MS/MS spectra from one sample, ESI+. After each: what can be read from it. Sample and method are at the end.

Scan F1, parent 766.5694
{"ms2": [[184.073, 100], [762.594, 40], [185.076, 32], [763.597, 24], [313.273, 17, "C19H37O3+"], [186.076, 16], [337.273, 16, "C21H37O3+"], [125.000, 9], [311.258, 8, "C19H35O3+"], [339.290, 7, "C21H39O3+"], [314.278, 7], [764.592, 7], [711.497, 6], [146.981, 6]]}
Call: The ion is C44H81NO7P+. Class: Glycerophospholipids. This scan alone may not settle the call. Retention time: 12.0 min.

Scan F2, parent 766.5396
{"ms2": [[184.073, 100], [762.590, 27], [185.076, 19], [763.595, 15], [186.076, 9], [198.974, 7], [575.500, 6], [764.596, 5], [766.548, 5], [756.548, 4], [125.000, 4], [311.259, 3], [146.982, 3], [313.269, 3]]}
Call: C43H77NO8P+; most likely C43H76NO8P as [M+H]+. No structure assigned. Class: Glycerophospholipids. Retention time: 12.0 min.

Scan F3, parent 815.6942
{"ms2": [[184.074, 100], [625.520, 42], [626.521, 23], [813.686, 21], [339.289, 16, "C21H39O3+"], [812.611, 12], [185.076, 11], [811.605, 11], [815.693, 8, "C47H96N2O6P+ precursor"], [627.529, 8], [195.002, 8], [363.289, 6], [198.973, 6], [461.202, 5]]}
Call: Ion formula probably C47H96N2O6P+. Retention time: 12.1 min.

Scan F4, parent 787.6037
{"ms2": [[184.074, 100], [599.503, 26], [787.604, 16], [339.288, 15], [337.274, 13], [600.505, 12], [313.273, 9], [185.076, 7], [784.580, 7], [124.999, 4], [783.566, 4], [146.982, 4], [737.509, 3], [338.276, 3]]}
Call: The ion is C44H85NO8P+. The selected precursor is its M+1 isotope peak. Retention time: 12.1 min.

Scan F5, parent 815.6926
{"ms2": [[184.073, 100], [625.519, 73], [626.520, 32], [339.288, 23, "C21H39O3+"], [813.682, 14], [185.075, 11], [627.526, 10], [815.695, 8, "C47H96N2O6P+ precursor"], [811.605, 7], [195.003, 6], [363.290, 6], [812.611, 6], [340.292, 6], [203.177, 4]]}
Call: A weak lead: SM 42:1;O2, C47H95N2O6P, [M+H]+. This scan alone may not settle the call. Retention time: 12.1 min.

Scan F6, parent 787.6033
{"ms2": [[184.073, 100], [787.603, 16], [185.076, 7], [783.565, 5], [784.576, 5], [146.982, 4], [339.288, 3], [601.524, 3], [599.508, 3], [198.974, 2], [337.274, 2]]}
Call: The ion is C44H85NO8P+. The selected precursor is its M+1 isotope peak. Retention time: 12.2 min.

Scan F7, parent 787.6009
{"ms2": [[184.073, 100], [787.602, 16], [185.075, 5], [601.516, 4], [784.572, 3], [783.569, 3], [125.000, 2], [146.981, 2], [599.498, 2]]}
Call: The ion is C44H85NO8P+. The selected precursor is its M+1 isotope peak. Retention time: 12.2 min.

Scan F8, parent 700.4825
{"ms2": [[184.071, 100], [339.285, 17, "C19H40NaO3+"], [700.487, 16, "C36H72NNaO8P+ precursor"], [364.258, 6], [561.520, 5, "C35H70NaO3+"], [495.440, 4], [146.977, 3], [124.998, 3], [496.455, 3], [211.205, 3], [641.423, 3], [313.273, 3], [185.076, 2], [561.595, 2]]}
Call: Ion formula probably C36H72NNaO8P+. This ion alone may not settle the call. Retention time: 12.2 min.

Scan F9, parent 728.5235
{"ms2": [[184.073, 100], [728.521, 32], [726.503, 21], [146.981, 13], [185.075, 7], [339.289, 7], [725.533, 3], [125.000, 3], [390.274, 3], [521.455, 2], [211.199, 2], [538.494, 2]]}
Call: Ion formula probably C38H76NNaO8P+. This ion alone may not settle the call. Retention time: 12.2 min.

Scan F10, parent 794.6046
{"ms2": [[184.073, 100], [602.521, 71], [601.518, 53, "C39H69O4+"], [195.003, 51], [794.604, 39, "C46H85NO7P+ precursor"], [603.523, 25], [339.287, 24, "C21H39O3+"], [185.074, 12], [783.581, 9], [782.564, 8], [176.995, 7, "C5H6O5P+"], [146.981, 7], [625.515, 7], [341.295, 6]]}
Call: C46H85NO7P+; most likely C46H84NO7P as [M+H]+. No structure assigned. This scan alone may not settle the call. Retention time: 12.3 min.

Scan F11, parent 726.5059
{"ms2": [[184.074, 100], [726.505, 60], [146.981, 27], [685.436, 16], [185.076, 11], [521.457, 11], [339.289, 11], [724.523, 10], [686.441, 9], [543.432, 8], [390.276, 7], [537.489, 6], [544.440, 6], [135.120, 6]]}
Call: The ion is C38H74NNaO8P+. Class: Glycerophospholipids. This scan alone may not settle the call. Retention time: 12.3 min.

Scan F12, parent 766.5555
{"ms2": [[339.289, 100, "C21H39O3+"], [313.273, 92, "C19H37O3+"], [184.073, 68], [314.277, 28], [762.590, 26], [575.503, 23, "C37H67O4+"], [340.292, 18], [185.078, 17], [763.593, 14], [576.506, 12], [341.301, 10], [713.511, 8, "C40H74O8P+"], [186.076, 7], [764.517, 6]]}
Call: Ion formula probably C40H81NO10P+. Class: Glycerophospholipids. Retention time: 12.4 min.

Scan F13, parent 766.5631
{"ms2": [[339.291, 100, "C21H39O3+"], [313.275, 84, "C19H37O3+"], [184.074, 68], [713.516, 22, "C40H74O8P+"], [762.594, 21], [314.278, 17], [340.293, 17], [185.076, 14], [763.601, 13], [714.516, 12], [623.503, 11, "C34H72O7P+"], [575.503, 11, "C37H67O4+"], [764.527, 8], [186.077, 6]]}
Call: Ion formula probably C40H81NO10P+. This scan alone may not settle the call. Retention time: 12.4 min.

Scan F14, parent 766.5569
{"ms2": [[313.273, 100, "C19H37O3+"], [339.288, 86, "C21H39O3+"], [184.073, 61], [713.508, 32, "C40H74O8P+"], [762.588, 25], [185.075, 24], [623.500, 22, "C34H72O7P+"], [340.291, 22], [314.276, 18], [763.592, 18], [575.504, 17, "C37H67O4+"], [714.510, 16, "C39H73NO8P+"], [624.507, 12], [341.303, 11, "C21H41O3+"]]}
Call: Ion formula probably C40H81NO10P+. Retention time: 12.4 min.

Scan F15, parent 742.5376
{"ms2": [[184.073, 100], [742.533, 18, "C41H77NO8P+ precursor"], [704.516, 17], [146.981, 13], [726.507, 12, "C40H73NO8P+"], [727.494, 10], [125.000, 10], [185.074, 10], [705.529, 9], [313.278, 7], [739.513, 5]]}
Call: Ion formula probably C41H77NO8P+. Retention time: 12.5 min.

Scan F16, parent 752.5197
{"ms2": [[184.072, 100], [752.519, 61, "C40H76NNaO8P+ precursor"], [146.980, 32], [339.288, 18], [613.552, 14, "C39H74NaO3+"], [313.270, 13], [569.461, 11], [547.466, 10], [750.529, 10], [548.468, 8], [563.488, 6], [614.553, 6], [726.499, 5, "C38H74NNaO8P+"], [715.508, 5]]}
Call: Ion formula probably C40H76NNaO8P+. Class: Glycerophospholipids. Retention time: 12.6 min.

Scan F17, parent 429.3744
{"ms2": [[429.375, 100, "C29H49O2+ precursor"], [165.091, 71, "C10H13O2+"], [177.090, 23, "C11H13O2+"], [205.124, 16, "C13H17O2+"], [135.080, 13, "C9H11O+"], [163.113, 12], [166.095, 11], [411.361, 8, "C29H47O+"], [138.098, 7], [401.339, 7, "C27H45O2+"], [191.107, 7, "C12H15O2+"], [176.081, 7], [149.098, 6], [159.115, 5]]}
Call: Ion formula probably C29H49O2+. Retention time: 12.6 min.
Chance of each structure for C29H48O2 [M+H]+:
C=C(C)CCCC(C)CCCC(C)CCCC1(C)CCc2c(C)c(O)c(C)c(C)c2O1 (24%)
other (76%)

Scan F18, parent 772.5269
{"ms2": [[195.004, 100, "C5H8O6P+"], [184.075, 79], [339.289, 72, "C21H39O3+"], [772.519, 50, "C45H75NO7P+ precursor"], [739.530, 18], [577.525, 15], [599.506, 15, "C39H67O4+"], [313.275, 15, "C19H37O3+"], [176.994, 14, "C5H6O5P+"], [770.613, 14], [579.521, 14], [185.075, 13], [760.587, 13], [239.233, 12]]}
Call: Ion formula probably C45H75NO7P+. Retention time: 12.6 min.

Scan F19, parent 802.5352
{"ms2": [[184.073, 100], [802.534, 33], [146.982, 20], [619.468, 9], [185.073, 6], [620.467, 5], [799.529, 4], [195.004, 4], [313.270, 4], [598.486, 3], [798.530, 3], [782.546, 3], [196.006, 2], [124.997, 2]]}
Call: Ion formula probably C44H78NNaO8P+. This scan alone may not settle the call. Retention time: 12.9 min.

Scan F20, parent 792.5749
{"ms2": [[603.537, 100, "C39H71O4+"], [604.540, 49], [184.073, 29], [339.288, 17, "C21H39O3+"], [198.974, 14], [605.544, 12], [265.254, 8, "C18H33O+"], [649.521, 6], [247.243, 6, "C18H31+"], [195.003, 5], [790.551, 5], [340.292, 4], [135.116, 4, "C10H15+"], [146.983, 4]]}
Call: The ion is C42H83NO10P+. This scan alone may not settle the call. Retention time: 12.9 min.

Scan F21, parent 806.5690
{"ms2": [[184.073, 100], [806.569, 39, "C46H81NO8P+ precursor"], [146.981, 14], [185.077, 6], [802.511, 4], [603.537, 4, "C39H71O4+"], [803.541, 4], [604.532, 3], [625.518, 3], [804.546, 2]]}
Call: C46H81NO8P+; most likely C46H80NO8P as [M+H]+. No structure assigned. Retention time: 13.1 min.

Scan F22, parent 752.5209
{"ms2": [[184.072, 100], [752.517, 26, "C42H75NO8P+ precursor"], [146.981, 21], [726.558, 5], [750.530, 5], [124.999, 5], [725.554, 4], [569.457, 4], [547.470, 4, "C35H63O4+"], [693.446, 4], [750.549, 4], [548.476, 3], [613.555, 3], [361.271, 3]]}
Call: C42H75NO8P+; most likely C42H74NO8P as [M+H]+. No structure assigned. This scan alone may not settle the call. Retention time: 13.2 min.

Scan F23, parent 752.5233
{"ms2": [[184.073, 100], [146.981, 24], [752.524, 22, "C42H75NO8P+ precursor"], [750.541, 13], [547.471, 7, "C35H63O4+"], [569.449, 6], [726.563, 5], [135.112, 4], [579.532, 4], [185.075, 4], [725.564, 3], [578.523, 3], [121.101, 3], [730.549, 3]]}
Call: A weak lead: PC 34:5, C42H74NO8P, [M+H]+. This scan alone may not settle the call. Retention time: 13.2 min.

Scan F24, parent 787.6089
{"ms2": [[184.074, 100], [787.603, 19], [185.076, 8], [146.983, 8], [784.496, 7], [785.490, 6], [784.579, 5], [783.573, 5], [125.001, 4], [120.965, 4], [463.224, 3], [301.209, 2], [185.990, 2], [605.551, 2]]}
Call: Ion formula probably C44H85NO8P+. The selected precursor is its M+1 isotope peak. Retention time: 13.3 min.

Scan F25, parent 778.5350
{"ms2": [[184.072, 100], [778.534, 69, "C44H77NO8P+ precursor"], [146.980, 54], [577.514, 15], [599.502, 14, "C39H67O4+"], [339.284, 13], [775.550, 10], [385.274, 10], [595.471, 9], [125.000, 9], [776.544, 8], [573.484, 6, "C37H65O4+"], [774.549, 6], [390.276, 6]]}
Call: C44H77NO8P+; most likely C44H76NO8P as [M+H]+. No structure assigned. Class: Glycerophospholipids. Retention time: 13.4 min.

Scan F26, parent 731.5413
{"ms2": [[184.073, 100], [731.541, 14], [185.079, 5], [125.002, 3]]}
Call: The ion is C40H77NO8P+. The selected precursor is its M+1 isotope peak. Retention time: 13.4 min.

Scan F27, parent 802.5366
{"ms2": [[184.074, 100], [799.551, 10], [802.541, 10, "C46H77NO8P+ precursor"], [146.982, 9], [341.305, 7, "C21H41O3+"], [800.560, 6], [124.999, 6], [619.483, 6], [195.000, 5], [460.248, 5, "C22H39NO7P+"], [769.679, 4], [798.538, 4], [619.438, 4], [339.291, 3]]}
Call: Ion formula probably C46H77NO8P+. This scan alone may not settle the call. Retention time: 13.4 min.

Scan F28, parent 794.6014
{"ms2": [[184.073, 100], [603.536, 89, "C39H71O4+"], [339.287, 37, "C21H39O3+"], [341.304, 35, "C21H41O3+"], [604.538, 30], [794.604, 29, "C46H85NO7P+ precursor"], [792.491, 22], [195.003, 13], [167.981, 13], [605.542, 12], [725.552, 12, "C42H78O7P+"], [146.982, 11], [790.530, 11], [542.493, 10, "C36H64NO2+"]]}
Call: A weak lead: PC O-38:5, C46H84NO7P, [M+H]+. This scan alone may not settle the call. Retention time: 13.4 min.

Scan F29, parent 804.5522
{"ms2": [[184.073, 100], [146.981, 37], [802.538, 20], [804.548, 16, "C46H79NO8P+ precursor"], [603.536, 8, "C39H71O4+"], [185.076, 7], [124.997, 6], [725.549, 5], [625.521, 5], [800.544, 5], [621.481, 5], [619.464, 4], [166.062, 4], [226.950, 4]]}
Call: Probably PC 38:7, C46H78NO8P, as [M+H]+. Retention time: 13.5 min.

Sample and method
Sample origin: Homo sapiens
MS platform: maXis
Material: lung tissue
Extract: ethyl acetate:methanol:water 2:2:1
Clinical group: cystic fibrosis
Project: Cystic Fibrosis Human lung tissue
